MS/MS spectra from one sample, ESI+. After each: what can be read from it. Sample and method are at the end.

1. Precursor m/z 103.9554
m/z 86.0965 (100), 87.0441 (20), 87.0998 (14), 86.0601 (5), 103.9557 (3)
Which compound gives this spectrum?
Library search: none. Formula: undetermined. RT 834 s.

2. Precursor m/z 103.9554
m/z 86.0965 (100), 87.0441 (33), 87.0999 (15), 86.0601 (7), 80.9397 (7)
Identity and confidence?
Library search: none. Formula: undetermined. RT 843 s.

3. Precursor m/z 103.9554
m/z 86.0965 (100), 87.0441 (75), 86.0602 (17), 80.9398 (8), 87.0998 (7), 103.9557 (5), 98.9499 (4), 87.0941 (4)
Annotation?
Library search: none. Formula: undetermined. RT 852 s.

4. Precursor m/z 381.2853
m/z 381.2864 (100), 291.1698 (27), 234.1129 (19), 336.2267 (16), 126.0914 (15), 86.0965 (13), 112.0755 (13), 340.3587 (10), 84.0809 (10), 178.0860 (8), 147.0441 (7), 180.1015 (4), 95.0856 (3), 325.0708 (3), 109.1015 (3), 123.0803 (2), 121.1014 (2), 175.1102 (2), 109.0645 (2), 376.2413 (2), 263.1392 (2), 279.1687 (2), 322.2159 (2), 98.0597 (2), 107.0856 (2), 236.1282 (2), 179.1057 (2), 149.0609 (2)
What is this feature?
Ion formula probably C20H37N4O3+. This scan alone may not settle the call. RT 864 s.
Peak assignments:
  m/z 84.0809 C5H10N+
  m/z 86.0965 C5H12N+
  m/z 95.0856 C7H11+
  m/z 98.0597 C5H8NO+
  m/z 107.0856 C8H11+
  m/z 109.0645 C7H9O+
  m/z 109.1015 C8H13+
  m/z 112.0755 C6H10NO+
  m/z 121.1014 C9H13+
  m/z 123.0803 C8H11O+
  m/z 126.0914 C7H12NO+
  m/z 147.0441 C9H7O2+
  m/z 178.0860 C10H12NO2+
  m/z 180.1015 C10H14NO2+
  m/z 236.1282 C13H18NO3+
  m/z 336.2267 C18H30N3O3+
  m/z 381.2864 precursor

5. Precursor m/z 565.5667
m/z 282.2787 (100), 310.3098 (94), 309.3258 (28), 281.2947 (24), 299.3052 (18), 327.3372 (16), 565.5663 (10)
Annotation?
Likely N-[2-(hexadecanoylamino)ethyl]octadecanamide, CCCCCCCCCCCCCCCCCC(=O)NCCNC(=O)CCCCCCCCCCCCCCC or a close isomer (C36H72N2O2, [M+H]+). Class: Fatty Acyls. RT 854 s.
Candidates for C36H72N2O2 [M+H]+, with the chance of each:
  N-[2-(hexadecanoylamino)ethyl]octadecanamide, CCCCCCCCCCCCCCCCCC(=O)NCCNC(=O)CCCCCCCCCCCCCCC: 73%
  none of these: 27%
Peak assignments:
  m/z 281.2947 C18H37N2+
  m/z 282.2787 C18H36NO+
  m/z 299.3052 C18H39N2O+
  m/z 309.3258 C20H41N2+
  m/z 310.3098 C20H40NO+
  m/z 327.3372 C20H43N2O+
  m/z 565.5663 precursor

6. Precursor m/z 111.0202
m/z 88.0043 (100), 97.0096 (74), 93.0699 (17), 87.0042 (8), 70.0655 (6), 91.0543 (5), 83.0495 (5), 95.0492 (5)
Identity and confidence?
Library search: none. Formula: undetermined. RT 864 s.

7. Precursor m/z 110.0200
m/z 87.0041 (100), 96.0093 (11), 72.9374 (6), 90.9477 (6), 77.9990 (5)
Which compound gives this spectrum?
Probably not a sample metabolite as such: magnesium adduct ion, MgC2H4N3O+. RT 854 s.

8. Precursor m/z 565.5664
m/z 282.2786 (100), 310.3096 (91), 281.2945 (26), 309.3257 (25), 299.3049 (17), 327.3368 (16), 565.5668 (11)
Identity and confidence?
Likely N-[2-(hexadecanoylamino)ethyl]octadecanamide, CCCCCCCCCCCCCCCCCC(=O)NCCNC(=O)CCCCCCCCCCCCCCC or a close isomer (C36H72N2O2, [M+H]+). Class: Fatty Acyls. RT 836 s.
Candidates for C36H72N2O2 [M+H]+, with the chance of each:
  N-[2-(hexadecanoylamino)ethyl]octadecanamide, CCCCCCCCCCCCCCCCCC(=O)NCCNC(=O)CCCCCCCCCCCCCCC: 73%
  none of these: 27%
Peak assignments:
  m/z 281.2945 C18H37N2+
  m/z 282.2786 C18H36NO+
  m/z 299.3049 C18H39N2O+
  m/z 309.3257 C20H41N2+
  m/z 310.3096 C20H40NO+
  m/z 327.3368 C20H43N2O+
  m/z 565.5668 precursor

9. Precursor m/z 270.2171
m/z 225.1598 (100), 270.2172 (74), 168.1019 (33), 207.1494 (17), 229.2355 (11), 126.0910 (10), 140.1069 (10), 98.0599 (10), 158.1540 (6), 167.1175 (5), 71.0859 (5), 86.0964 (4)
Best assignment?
C14H28N3O2+; most likely C14H27N3O2 as [M+H]+. No structure assigned. RT 846 s.
Peak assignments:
  m/z 71.0859 C5H11+
  m/z 98.0599 C5H8NO+
  m/z 126.0910 C7H12NO+
  m/z 140.1069 C8H14NO+
  m/z 158.1540 C9H20NO+
  m/z 167.1175 C9H15N2O+
  m/z 168.1019 C9H14NO2+
  m/z 207.1494 C12H19N2O+
  m/z 225.1598 C12H21N2O2+
  m/z 270.2172 precursor

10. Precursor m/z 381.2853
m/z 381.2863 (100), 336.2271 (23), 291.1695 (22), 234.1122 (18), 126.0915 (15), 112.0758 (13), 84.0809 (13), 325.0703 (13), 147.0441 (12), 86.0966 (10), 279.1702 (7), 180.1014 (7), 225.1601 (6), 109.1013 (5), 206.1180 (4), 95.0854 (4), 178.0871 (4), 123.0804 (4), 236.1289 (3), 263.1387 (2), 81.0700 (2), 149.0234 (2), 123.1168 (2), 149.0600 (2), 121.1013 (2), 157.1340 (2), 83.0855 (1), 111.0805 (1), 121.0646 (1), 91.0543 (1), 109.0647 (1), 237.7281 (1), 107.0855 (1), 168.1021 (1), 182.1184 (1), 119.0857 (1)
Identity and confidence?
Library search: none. Candidate ion formulas, none certain: C20H37N4O3+ (72% of fragment height). Precursor loses C2H7N to 336.2271. Low-mass fragments fit 157.1340 C8H17N2O+, 126.0915 C7H12NO+, 123.1168 C9H15+, 123.0804 C8H11O+, 121.1013 C9H13+, 121.0646 C8H9O+, 112.0758 C6H10NO+, 111.0805 C7H11O+, 109.1013 C8H13+, 109.0647 C7H9O+, 107.0855 C8H11+, 95.0854 C7H11+, 91.0543 C7H7+, 86.0966 C5H12N+, 84.0809 C5H10N+, 83.0855 C6H11+, 81.0700 C6H9+. Commonly read as 86.0966 (leucine or isoleucine immonium), 84.0809 (lysine or pipecolate immonium), though other structures fit. RT 855 s.

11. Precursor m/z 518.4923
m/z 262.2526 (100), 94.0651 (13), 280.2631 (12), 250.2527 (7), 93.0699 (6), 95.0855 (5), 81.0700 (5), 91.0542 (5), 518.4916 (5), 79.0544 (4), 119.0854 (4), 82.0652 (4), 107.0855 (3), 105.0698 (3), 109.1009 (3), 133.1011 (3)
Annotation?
A weak lead: Cer 34:2;O2, C34H65NO3, [M+H-H2O]+. RT 836 s.
Peak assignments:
  m/z 79.0544 C6H7+
  m/z 81.0700 C6H9+
  m/z 82.0652 C5H8N+
  m/z 91.0542 C7H7+
  m/z 93.0699 C7H9+
  m/z 94.0651 C6H8N+
  m/z 95.0855 C7H11+
  m/z 119.0854 C9H11+
  m/z 250.2527 C17H32N+
  m/z 262.2526 C18H32N+
  m/z 280.2631 C18H34NO+
  m/z 518.4916 precursor

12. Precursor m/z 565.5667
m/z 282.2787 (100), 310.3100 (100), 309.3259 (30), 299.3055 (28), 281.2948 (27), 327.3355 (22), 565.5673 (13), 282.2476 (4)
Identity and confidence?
Likely N-[2-(hexadecanoylamino)ethyl]octadecanamide, CCCCCCCCCCCCCCCCCC(=O)NCCNC(=O)CCCCCCCCCCCCCCC or a close isomer (C36H72N2O2, [M+H]+). Class: Fatty Acyls. RT 864 s.
Candidates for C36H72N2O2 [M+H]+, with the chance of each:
  N-[2-(hexadecanoylamino)ethyl]octadecanamide, CCCCCCCCCCCCCCCCCC(=O)NCCNC(=O)CCCCCCCCCCCCCCC: 73%
  none of these: 27%
Peak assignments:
  m/z 281.2948 C18H37N2+
  m/z 282.2787 C18H36NO+
  m/z 299.3055 C18H39N2O+
  m/z 309.3259 C20H41N2+
  m/z 310.3100 C20H40NO+
  m/z 565.5673 precursor

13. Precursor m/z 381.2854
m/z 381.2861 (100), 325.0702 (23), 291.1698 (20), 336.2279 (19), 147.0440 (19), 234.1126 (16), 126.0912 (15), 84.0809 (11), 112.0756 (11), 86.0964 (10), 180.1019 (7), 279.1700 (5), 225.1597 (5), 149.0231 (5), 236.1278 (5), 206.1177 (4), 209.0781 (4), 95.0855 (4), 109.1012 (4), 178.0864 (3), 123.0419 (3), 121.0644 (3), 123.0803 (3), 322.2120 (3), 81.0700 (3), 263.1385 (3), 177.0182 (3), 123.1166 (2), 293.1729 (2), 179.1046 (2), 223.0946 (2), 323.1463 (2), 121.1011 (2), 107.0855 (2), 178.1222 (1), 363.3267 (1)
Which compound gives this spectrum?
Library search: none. Formula: undetermined. Precursor loses C2H7N to 336.2279, C3H9N to 322.2120. Low-mass fragments fit 126.0912 C7H12NO+, 123.1166 C9H15+, 123.0803 C8H11O+, 121.1011 C9H13+, 121.0644 C8H9O+, 112.0756 C6H10NO+, 109.1012 C8H13+, 107.0855 C8H11+, 95.0855 C7H11+, 86.0964 C5H12N+, 84.0809 C5H10N+, 81.0700 C6H9+. Commonly read as 86.0964 (leucine or isoleucine immonium), 84.0809 (lysine or pipecolate immonium), though other structures fit. RT 846 s.

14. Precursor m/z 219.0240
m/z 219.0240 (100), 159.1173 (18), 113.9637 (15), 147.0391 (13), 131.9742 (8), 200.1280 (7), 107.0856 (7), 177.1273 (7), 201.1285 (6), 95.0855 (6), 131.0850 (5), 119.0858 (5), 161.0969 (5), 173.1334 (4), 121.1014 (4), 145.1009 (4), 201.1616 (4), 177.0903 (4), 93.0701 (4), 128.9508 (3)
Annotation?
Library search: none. Formula: undetermined. RT 852 s.

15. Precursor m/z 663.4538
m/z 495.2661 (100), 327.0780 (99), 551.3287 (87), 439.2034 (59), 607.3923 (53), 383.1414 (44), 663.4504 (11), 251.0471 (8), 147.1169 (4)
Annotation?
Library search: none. Candidate ion formulas, none certain: C42H64O4P+ (98% of fragment height). The first would be C42H63O4P as [M+H]+. If C42H64O4P+: fragments: 607.3923 C38H56O4P+, 551.3287 C34H48O4P+, 495.2661 C30H40O4P+, 439.2034 C26H32O4P+, 383.1414 C22H24O4P+, 327.0780 C18H16O4P+, 251.0471 C12H12O4P+, 147.1169 C11H15+. Precursor loses C4H8 to 607.3923. RT 865 s.

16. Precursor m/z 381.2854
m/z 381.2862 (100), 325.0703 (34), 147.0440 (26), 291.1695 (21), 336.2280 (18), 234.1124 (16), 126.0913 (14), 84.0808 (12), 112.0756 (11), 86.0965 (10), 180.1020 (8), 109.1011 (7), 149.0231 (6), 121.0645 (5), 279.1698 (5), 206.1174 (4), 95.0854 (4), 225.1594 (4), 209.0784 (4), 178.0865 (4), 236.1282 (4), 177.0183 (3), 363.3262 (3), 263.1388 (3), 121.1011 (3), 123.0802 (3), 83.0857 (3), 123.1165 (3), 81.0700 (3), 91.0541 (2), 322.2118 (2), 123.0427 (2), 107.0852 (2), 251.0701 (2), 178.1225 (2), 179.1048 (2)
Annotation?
Ion formula probably C20H37N4O3+. This scan alone may not settle the call. RT 836 s.
Candidates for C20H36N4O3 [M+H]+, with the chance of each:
  CCCCN1C(=O)C(CC(=O)NCCCN(C)C)CC(C(=O)N(C)C)=C1C: 25%
  none of these: 75%
Peak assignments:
  m/z 81.0700 C6H9+
  m/z 83.0857 C6H11+
  m/z 84.0808 C5H10N+
  m/z 86.0965 C5H12N+
  m/z 91.0541 C7H7+
  m/z 95.0854 C7H11+
  m/z 107.0852 C8H11+
  m/z 109.1011 C8H13+
  m/z 112.0756 C6H10NO+
  m/z 121.0645 C8H9O+
  m/z 121.1011 C9H13+
  m/z 123.0802 C8H11O+
  m/z 123.1165 C9H15+
  m/z 126.0913 C7H12NO+
  m/z 147.0440 C9H7O2+
  m/z 149.0231 C8H5O3+
  m/z 178.0865 C10H12NO2+
  m/z 178.1225 C11H16NO+
  m/z 180.1020 C10H14NO2+
  m/z 206.1174 C12H16NO2+
  m/z 225.1594 C12H21N2O2+
  m/z 236.1282 C13H18NO3+
  m/z 279.1698 C15H23N2O3+
  m/z 322.2118 C17H28N3O3+
  m/z 336.2280 C18H30N3O3+
  m/z 381.2862 precursor

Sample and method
Sample origin: Solanum lycopersicum
MS platform: Q Exactive
Run details: material: Seedling; time: 3 days post planting; method: Scherzo column, positive ESI, Q Exactive; extract: methanol-water (1:1)
Study: Tomato Endophyte Positive Mode
Tags: Tomato, Endophyte
